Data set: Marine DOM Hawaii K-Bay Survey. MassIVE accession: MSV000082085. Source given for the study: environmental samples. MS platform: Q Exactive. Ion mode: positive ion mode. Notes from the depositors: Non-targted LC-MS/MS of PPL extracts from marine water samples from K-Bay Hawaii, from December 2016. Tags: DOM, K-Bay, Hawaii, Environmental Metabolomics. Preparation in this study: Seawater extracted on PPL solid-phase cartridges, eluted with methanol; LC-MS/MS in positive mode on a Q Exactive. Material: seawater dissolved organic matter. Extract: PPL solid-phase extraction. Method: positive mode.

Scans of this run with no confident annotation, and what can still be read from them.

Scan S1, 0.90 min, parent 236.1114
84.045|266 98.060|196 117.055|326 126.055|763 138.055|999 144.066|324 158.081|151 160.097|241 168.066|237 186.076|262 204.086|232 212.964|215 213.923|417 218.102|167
[M+H]+ of C9H17NO6; probably Methyl 2-acetamido-2-deoxy-glucopyranoside, COC1OC(CO)C(O)C(O)C1NC(C)=O or a near isomer. Likely class: Organooxygen compounds. (p = 0.74).
Peaks: 218.102 C9H16NO5+ (loss of H2O) | 204.086 C8H14NO5+ (loss of CH4O) | 186.076 C8H12NO4+ (loss of CH6O2) | 168.066 C8H10NO3+ (loss of CH8O3) | 160.097 C7H14NO3+ (loss of C2H4O3) | 158.081 C7H12NO3+ (loss of C2H6O3) | 144.066 C6H10NO3+ (loss of C3H8O3) | 138.055 C7H8NO2+ (loss of C2H10O4) | 126.055 C6H8NO2+ | 117.055 C5H9O3+ | 98.060 C5H8NO+ | 84.045 C4H6NO+

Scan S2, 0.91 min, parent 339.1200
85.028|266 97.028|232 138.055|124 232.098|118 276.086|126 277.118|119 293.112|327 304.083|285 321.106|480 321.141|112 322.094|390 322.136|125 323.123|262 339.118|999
Best ion formula, uncertain: C15H19N2O7+. This scan alone may not settle the call. (p = 0.65).
Peaks: 339.118 C15H19N2O7+ (precursor) | 322.094 C15H16NO7+ (loss of NH3) | 304.083 C15H14NO6+ (loss of H2O + NH3) | 293.112 C14H17N2O5+ (loss of CH2O2) | 277.118 C14H17N2O4+ (loss of CH2O3) | 276.086 C14H14NO5+ (loss of CH5NO2) | 232.098 C13H14NO3+ | 138.055 C7H8NO2+ | 97.028 C5H5O2+ | 85.028 C4H5O2+

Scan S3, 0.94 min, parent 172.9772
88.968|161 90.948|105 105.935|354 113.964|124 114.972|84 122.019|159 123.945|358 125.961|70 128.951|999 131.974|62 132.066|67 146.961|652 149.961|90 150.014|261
Likely inorganic or metal-containing ion. (p = 0.80)

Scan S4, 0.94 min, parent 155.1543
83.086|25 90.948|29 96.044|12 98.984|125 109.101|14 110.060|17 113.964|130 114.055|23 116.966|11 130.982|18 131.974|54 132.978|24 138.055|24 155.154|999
The ion is C9H19N2+. This scan alone may not settle the call.

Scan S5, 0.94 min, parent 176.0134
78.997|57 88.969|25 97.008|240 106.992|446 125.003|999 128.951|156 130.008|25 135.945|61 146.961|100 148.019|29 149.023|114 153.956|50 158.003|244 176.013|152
Mass differences fit H2O to 158.003. Formula candidates: C4H6N3O3S+ (55% of fragment height).

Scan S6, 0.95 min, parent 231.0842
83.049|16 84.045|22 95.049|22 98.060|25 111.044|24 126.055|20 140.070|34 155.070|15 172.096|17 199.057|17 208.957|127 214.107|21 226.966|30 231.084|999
Likely inorganic or metal-containing ion. This scan alone may not settle the call. (p = 0.78)

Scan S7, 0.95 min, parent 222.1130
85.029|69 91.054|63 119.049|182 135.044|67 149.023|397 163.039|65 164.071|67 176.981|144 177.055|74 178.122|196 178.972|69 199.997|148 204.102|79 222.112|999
Best ion formula, uncertain: C12H16NO3+. (p = 0.69).
Peaks: 222.112 C12H16NO3+ (precursor) | 204.102 C12H14NO2+ (loss of H2O) | 178.122 C11H16NO+ (loss of CO2) | 177.055 C10H9O3+ (loss of C2H7N) | 164.071 C9H10NO2+ (loss of C3H6O) | 163.039 C9H7O3+ (loss of C3H9N) | 149.023 C8H5O3+ (loss of C4H11N) | 135.044 C8H7O2+ (loss of C4H9NO) | 119.049 C8H7O+ | 91.054 C7H7+ | 85.029 C4H5O2+

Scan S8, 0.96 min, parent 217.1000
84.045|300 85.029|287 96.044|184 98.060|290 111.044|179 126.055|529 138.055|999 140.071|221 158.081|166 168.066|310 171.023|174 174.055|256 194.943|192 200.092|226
Low-mass fragments fit 85.029 C4H5O2+, 84.045 C4H6NO+. Possible markers: 84.045 (glutamate or glutamine fragment).

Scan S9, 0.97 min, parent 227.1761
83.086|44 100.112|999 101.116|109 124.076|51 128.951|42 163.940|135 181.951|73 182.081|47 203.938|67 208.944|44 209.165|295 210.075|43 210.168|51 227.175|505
Ion C12H23N2O2+, likely [M+H]+ of C12H22N2O2; structure open. This scan alone may not settle the call. (p = 0.81).
Candidates for C12H22N2O2 [M+H]+, with the chance of each: 0.39 1,8-diazacyclotetradecane-2,7-dione, O=C1CCCCC(=O)NCCCCCCN1 | 0.61 none of these
Peaks: 227.175 C12H23N2O2+ (precursor) | 209.165 C12H21N2O+ (loss of H2O) | 124.076 C7H10NO+ | 100.112 C6H14N+ | 83.086 C6H11+

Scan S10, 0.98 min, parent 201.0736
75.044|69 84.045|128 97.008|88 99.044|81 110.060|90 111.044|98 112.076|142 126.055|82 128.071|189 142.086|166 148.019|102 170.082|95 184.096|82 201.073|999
Best ion formula, uncertain: C7H14NaO5+.

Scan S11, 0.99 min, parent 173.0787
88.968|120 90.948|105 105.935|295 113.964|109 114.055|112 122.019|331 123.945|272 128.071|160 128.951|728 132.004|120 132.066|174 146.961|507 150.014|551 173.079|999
The ion is C6H14NaO4+. Another ion of the same compound would help confirm this. Much of the strong signal is not assigned to this ion.

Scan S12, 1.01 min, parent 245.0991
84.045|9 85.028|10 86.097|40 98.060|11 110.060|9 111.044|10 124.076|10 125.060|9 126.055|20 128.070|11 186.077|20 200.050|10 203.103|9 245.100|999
Low-mass fragments fit 86.097 C5H12N+. Possible markers: 86.097 (leucine or isoleucine immonium).

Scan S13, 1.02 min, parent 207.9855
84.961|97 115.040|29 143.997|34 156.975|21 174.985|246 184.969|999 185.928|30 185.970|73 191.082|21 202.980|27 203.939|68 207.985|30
Likely inorganic or metal-containing ion. (p = 0.80)

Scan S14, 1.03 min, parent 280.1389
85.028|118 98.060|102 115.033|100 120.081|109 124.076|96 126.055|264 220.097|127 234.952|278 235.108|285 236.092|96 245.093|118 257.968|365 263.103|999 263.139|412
Low-mass fragments fit 120.081 C8H10N+, 85.028 C4H5O2+.

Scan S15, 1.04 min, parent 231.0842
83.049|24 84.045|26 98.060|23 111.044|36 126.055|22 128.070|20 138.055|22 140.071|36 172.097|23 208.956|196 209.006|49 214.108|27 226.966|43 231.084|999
Likely inorganic or metal-containing ion. This scan alone may not settle the call. (p = 0.78)
